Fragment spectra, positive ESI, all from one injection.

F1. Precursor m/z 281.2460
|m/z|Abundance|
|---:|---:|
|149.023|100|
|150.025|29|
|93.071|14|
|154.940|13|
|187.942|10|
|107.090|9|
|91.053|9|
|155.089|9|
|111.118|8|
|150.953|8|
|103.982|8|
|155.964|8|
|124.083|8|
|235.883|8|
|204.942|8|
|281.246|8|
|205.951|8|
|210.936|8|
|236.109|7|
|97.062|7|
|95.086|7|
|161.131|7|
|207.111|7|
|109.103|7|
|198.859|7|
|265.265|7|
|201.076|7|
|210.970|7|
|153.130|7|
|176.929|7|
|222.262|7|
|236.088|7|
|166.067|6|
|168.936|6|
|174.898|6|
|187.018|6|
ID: Tentative composition C18H33O2+. A better scan would help confirm this. Much of the strong signal is not assigned to this ion. It comes off at 594 s.

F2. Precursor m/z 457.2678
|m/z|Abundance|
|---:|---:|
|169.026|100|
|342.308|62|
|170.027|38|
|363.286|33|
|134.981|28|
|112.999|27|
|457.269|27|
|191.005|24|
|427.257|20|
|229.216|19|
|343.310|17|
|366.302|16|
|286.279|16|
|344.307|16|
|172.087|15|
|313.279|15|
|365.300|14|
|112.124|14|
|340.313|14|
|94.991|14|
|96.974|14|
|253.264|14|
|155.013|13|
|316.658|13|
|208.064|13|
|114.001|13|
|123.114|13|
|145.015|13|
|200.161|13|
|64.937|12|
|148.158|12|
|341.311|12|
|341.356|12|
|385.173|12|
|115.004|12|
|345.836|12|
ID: Tentative composition C22H43NaO6P+. Another ion of the same compound would help confirm this. It comes off at 622 s.

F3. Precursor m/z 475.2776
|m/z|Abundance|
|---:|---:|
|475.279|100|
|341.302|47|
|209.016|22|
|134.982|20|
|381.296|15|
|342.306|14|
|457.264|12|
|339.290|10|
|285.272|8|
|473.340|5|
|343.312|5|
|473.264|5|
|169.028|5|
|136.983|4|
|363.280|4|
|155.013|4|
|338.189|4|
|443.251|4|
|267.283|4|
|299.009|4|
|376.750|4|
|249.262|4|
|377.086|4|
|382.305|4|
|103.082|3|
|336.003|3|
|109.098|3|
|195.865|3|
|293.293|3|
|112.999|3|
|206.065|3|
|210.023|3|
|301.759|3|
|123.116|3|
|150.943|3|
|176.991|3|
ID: C22H45NaO7P+; most likely C22H45O7P as [M+Na]+. No structure assigned. Likely class: Glycerophospholipids. It comes off at 643 s.
Annotated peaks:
- 123.116 C9H15+
- 134.982 CH5NaO4P+
- 176.991 C3H7NaO5P+
- 341.302 C21H41O3+
- 381.296 C21H42NaO4+ (loss of CH3O3P)
- 443.251 C21H41NaO6P+ (loss of CH4O)
- 457.264 C22H43NaO6P+ (loss of H2O)
- 475.279 C22H45NaO7P+ (precursor)
Ranked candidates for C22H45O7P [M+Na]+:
- CCCCCCCCCCCCCCCCCC(=O)OCC(O)COP(=O)(O)OC: 0.44
- other: 0.56

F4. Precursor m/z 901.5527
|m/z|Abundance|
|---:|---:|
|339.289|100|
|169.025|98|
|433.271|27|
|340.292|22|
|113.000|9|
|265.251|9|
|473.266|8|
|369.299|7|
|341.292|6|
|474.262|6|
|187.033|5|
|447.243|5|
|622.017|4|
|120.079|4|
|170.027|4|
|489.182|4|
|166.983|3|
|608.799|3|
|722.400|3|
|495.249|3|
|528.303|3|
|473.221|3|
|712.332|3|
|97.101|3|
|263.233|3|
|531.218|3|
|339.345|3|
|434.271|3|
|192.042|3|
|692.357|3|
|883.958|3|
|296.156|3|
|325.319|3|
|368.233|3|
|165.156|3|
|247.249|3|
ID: Tentative composition C44H87O14P2+. Another ion of the same compound would help confirm this. It comes off at 591 s.
Annotated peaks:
- 113.000 CH6O4P+
- 169.025 C4H10O5P+
- 265.251 C18H33O+
- 339.289 C21H39O3+
- 369.299 C22H41O4+

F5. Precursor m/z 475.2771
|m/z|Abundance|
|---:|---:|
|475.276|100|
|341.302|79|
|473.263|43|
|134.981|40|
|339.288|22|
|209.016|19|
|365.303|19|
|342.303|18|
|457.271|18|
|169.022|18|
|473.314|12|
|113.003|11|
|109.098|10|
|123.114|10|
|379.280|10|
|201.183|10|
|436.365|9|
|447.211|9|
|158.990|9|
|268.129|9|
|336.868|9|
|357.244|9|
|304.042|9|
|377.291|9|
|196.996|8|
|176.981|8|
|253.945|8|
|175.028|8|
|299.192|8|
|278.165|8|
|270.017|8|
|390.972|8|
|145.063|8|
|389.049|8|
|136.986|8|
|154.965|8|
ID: Tentatively CCCCCCCCCCCCCCCCCC(=O)OCC(O)COP(=O)(O)OC or a related isomer (C22H45O7P, [M+Na]+). It comes off at 620 s.
Annotated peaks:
- 134.981 CH5NaO4P+
- 201.183 C12H25O2+
- 341.302 C21H41O3+
- 365.303 C21H42NaO3+
- 379.280 C21H40NaO4+ (loss of CH5O3P)
- 457.271 C22H43NaO6P+ (loss of H2O)
- 475.276 C22H45NaO7P+ (precursor)
Ranked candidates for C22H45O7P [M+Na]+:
- CCCCCCCCCCCCCCCCCC(=O)OCC(O)COP(=O)(O)OC: 0.69
- other: 0.31

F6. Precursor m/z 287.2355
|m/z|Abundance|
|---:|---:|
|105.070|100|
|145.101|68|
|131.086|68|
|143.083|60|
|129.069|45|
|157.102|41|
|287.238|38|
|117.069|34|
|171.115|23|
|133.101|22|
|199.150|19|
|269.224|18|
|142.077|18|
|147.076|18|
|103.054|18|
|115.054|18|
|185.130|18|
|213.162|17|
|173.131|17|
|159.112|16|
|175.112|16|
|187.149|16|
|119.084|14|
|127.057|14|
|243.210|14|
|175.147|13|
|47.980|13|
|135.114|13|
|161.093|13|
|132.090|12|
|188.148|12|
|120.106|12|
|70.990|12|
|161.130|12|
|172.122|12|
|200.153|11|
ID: Tentative composition C20H31O+. A better scan would help confirm this. It comes off at 657 s.
Annotated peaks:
- 103.054 C8H7+
- 105.070 C8H9+
- 115.054 C9H7+
- 117.069 C9H9+
- 119.084 C9H11+
- 129.069 C10H9+
- 131.086 C10H11+
- 133.101 C10H13+
- 145.101 C11H13+
- 157.102 C12H13+
- 171.115 C13H15+
- 173.131 C13H17+
- 175.112 C12H15O+
- 175.147 C13H19+
- 185.130 C14H17+
- 187.149 C14H19+
- 213.162 C16H21+ (loss of C4H10O)
- 243.210 C18H27+ (loss of C2H4O)
- 269.224 C20H29+ (loss of H2O)
- 287.238 C20H31O+ (precursor)

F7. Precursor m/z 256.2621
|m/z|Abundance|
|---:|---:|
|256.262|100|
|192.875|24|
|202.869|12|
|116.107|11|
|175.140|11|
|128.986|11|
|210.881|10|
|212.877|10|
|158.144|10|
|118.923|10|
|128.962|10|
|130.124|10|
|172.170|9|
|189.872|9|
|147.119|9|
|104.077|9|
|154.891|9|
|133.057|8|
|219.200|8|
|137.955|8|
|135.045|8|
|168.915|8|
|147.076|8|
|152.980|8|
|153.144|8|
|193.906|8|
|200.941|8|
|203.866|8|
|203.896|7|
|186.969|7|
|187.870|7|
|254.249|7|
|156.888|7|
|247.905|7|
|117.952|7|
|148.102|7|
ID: Tentative composition C16H34NO+. A better scan would help confirm this. It comes off at 624 s.

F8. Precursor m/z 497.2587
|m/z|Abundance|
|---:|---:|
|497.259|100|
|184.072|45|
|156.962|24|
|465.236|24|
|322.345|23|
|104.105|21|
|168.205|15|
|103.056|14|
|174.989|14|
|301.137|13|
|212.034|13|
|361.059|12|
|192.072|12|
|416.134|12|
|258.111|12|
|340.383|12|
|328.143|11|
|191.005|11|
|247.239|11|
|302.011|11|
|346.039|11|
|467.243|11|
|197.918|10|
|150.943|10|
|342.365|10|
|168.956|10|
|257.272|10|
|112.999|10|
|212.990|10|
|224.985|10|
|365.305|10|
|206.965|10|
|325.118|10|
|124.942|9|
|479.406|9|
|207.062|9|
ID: Losses from the precursor: CH4O to 465.236. By mass alone: 104.105 C5H14NO+. Often a marker: 104.105 (choline); isomers are possible. No formula scored well. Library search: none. It comes off at 628 s.

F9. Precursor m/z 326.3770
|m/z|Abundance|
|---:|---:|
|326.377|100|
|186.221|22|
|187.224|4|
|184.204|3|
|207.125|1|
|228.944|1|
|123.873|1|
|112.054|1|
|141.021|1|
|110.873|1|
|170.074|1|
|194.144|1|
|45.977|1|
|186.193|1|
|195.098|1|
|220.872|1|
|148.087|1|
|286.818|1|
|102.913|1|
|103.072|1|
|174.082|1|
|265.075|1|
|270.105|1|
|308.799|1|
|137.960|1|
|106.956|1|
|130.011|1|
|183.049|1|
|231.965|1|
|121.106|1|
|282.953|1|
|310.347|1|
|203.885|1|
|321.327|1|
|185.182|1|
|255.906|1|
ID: Tentatively Didecyl-dimethylammonium, CCCCCCCCCC[N+](C)(C)CCCCCCCCCC or a related isomer (C22H48N, [M]+). Likely class: Organonitrogen compounds. It comes off at 610 s.
Annotated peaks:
- 184.204 C12H26N+
- 186.221 C12H28N+
- 326.377 C22H48N+ (precursor)
Ranked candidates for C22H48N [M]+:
- Didecyl-dimethylammonium, CCCCCCCCCC[N+](C)(C)CCCCCCCCCC: 0.58
- other: 0.42

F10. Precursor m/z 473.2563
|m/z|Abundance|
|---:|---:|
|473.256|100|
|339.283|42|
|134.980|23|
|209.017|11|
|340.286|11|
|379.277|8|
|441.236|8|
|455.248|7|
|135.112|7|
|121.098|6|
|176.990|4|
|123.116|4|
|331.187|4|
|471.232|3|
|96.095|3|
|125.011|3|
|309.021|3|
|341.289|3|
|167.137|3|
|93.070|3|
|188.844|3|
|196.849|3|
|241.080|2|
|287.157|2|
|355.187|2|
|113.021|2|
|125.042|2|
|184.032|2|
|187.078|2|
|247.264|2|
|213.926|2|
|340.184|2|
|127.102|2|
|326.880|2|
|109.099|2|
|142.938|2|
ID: Losses from the precursor: H2O to 455.248. Ranked ion formulas (unconfirmed): C19H38N4NaO8+ 0.08. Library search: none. It comes off at 587 s.

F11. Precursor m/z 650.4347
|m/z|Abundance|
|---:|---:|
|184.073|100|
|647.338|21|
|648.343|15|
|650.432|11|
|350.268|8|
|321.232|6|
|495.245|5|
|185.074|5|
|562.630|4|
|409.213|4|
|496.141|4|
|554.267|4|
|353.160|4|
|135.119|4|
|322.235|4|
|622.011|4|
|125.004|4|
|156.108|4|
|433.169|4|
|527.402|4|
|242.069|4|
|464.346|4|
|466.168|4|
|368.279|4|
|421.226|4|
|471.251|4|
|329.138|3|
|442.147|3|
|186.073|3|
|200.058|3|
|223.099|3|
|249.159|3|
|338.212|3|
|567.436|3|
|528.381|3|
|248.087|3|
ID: Tentatively the lipid PC 25:1;O (C33H64NO9P, [M+H]+). It comes off at 600 s.
Annotated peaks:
- 184.073 C5H15NO4P+
- 350.268 C21H36NO3+
- 650.432 C33H65NO9P+ (precursor)

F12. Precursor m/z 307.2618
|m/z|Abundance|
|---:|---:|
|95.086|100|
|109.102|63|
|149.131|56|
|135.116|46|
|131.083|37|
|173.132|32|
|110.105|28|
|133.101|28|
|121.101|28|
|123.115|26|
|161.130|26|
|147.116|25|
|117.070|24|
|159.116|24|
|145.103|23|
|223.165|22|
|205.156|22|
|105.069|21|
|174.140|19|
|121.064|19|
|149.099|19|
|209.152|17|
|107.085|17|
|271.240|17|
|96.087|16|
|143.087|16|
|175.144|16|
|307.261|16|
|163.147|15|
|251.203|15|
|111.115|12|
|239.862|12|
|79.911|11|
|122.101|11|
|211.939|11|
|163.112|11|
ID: Tentatively the lipid FA 20:3 (C20H34O2, [M+H]+). It comes off at 675 s.
Annotated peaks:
- 95.086 C7H11+
- 105.069 C8H9+
- 107.085 C8H11+
- 109.102 C8H13+
- 111.115 C8H15+
- 117.070 C9H9+
- 121.064 C8H9O+
- 121.101 C9H13+
- 123.115 C9H15+
- 133.101 C10H13+
- 135.116 C10H15+
- 143.087 C11H11+
- 145.103 C11H13+
- 147.116 C11H15+
- 149.131 C11H17+
- 159.116 C12H15+
- 161.130 C12H17+
- 163.112 C11H15O+
- 163.147 C12H19+
- 205.156 C14H21O+
- 209.152 C13H21O2+ (loss of C7H14)
- 271.240 C20H31+ (loss of 2 H2O)
- 307.261 C20H35O2+ (precursor)

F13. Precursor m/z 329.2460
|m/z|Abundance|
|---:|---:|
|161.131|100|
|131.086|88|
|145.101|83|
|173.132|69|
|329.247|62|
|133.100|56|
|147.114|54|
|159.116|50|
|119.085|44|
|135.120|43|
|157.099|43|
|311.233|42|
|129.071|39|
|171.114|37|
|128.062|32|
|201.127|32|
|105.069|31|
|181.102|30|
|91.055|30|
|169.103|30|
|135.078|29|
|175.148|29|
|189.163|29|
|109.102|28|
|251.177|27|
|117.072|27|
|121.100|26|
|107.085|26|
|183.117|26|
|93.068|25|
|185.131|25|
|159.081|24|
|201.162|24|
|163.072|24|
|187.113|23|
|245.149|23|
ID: Ion formula C22H33O2+; adduct and structure open. A better scan would help confirm this. It comes off at 650 s.
Annotated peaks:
- 91.055 C7H7+
- 93.068 C7H9+
- 105.069 C8H9+
- 107.085 C8H11+
- 109.102 C8H13+
- 119.085 C9H11+
- 121.100 C9H13+
- 129.071 C10H9+
- 131.086 C10H11+
- 133.100 C10H13+
- 145.101 C11H13+
- 157.099 C12H13+
- 159.081 C11H11O+
- 159.116 C12H15+
- 161.131 C12H17+
- 173.132 C13H17+
- 175.148 C13H19+
- 183.117 C14H15+
- 185.131 C14H17+
- 187.113 C13H15O+
- 189.163 C14H21+
- 201.127 C14H17O+
- 201.162 C15H21+
- 251.177 C19H23+ (loss of C3H10O2)
- 311.233 C22H31O+ (loss of H2O)
- 329.247 C22H33O2+ (precursor)

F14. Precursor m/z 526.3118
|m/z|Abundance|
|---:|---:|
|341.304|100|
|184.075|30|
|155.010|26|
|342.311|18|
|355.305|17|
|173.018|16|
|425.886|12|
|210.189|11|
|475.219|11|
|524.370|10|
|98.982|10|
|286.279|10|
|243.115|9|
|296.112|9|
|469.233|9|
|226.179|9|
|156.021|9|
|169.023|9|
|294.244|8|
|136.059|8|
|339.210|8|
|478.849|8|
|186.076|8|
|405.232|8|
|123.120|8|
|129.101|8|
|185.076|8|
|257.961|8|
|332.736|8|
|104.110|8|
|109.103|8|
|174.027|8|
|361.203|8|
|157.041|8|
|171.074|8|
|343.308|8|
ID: Tentatively the lipid LPS 18:0 (C24H48NO9P, [M+H]+). It comes off at 594 s.
Annotated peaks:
- 98.982 H4O4P+
- 136.059 C4H10NO4+
- 155.010 C3H8O5P+
- 186.076 C8H12NO4+
- 226.179 C13H24NO2+
- 294.244 C18H32NO2+
- 341.304 C21H41O3+
- 361.203 C21H29O5+

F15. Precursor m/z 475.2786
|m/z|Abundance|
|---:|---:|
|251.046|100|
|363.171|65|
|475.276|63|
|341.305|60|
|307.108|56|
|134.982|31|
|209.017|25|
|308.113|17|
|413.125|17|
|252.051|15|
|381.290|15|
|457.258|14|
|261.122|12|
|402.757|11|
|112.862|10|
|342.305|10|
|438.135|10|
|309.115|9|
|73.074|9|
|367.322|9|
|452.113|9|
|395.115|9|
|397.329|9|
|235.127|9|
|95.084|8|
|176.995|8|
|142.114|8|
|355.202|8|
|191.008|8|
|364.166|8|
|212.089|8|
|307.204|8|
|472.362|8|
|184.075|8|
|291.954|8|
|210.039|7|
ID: Tentative composition C22H45NaO7P+. A better scan would help confirm this. It comes off at 676 s.

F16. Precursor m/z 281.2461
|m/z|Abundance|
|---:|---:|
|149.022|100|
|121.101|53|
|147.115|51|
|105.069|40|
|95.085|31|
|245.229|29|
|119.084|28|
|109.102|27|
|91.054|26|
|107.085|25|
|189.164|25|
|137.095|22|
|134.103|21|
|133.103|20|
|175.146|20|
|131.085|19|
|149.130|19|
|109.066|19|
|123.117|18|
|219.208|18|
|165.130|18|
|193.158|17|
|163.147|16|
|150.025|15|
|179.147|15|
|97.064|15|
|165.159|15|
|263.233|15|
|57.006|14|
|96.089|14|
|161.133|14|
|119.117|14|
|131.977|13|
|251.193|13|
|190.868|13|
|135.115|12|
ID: C18H33O2+; most likely C18H32O2 as [M+H]+. No structure assigned. Likely class: Fatty Acyls. It comes off at 662 s.
Annotated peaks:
- 91.054 C7H7+
- 95.085 C7H11+
- 97.064 C6H9O+
- 105.069 C8H9+
- 107.085 C8H11+
- 109.066 C7H9O+
- 109.102 C8H13+
- 119.084 C9H11+
- 121.101 C9H13+
- 123.117 C9H15+
- 131.085 C10H11+
- 133.103 C10H13+
- 135.115 C10H15+
- 137.095 C9H13O+
- 147.115 C11H15+
- 163.147 C12H19+
- 193.158 C13H21O+ (loss of C5H12O)
- 219.208 C16H27+ (loss of C2H6O2)

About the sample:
Organism or sample type: Homo sapiens
MS platform: maXis
Material: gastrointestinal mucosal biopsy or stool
Method: aqueous extract, maXis
Dataset: Human dataset
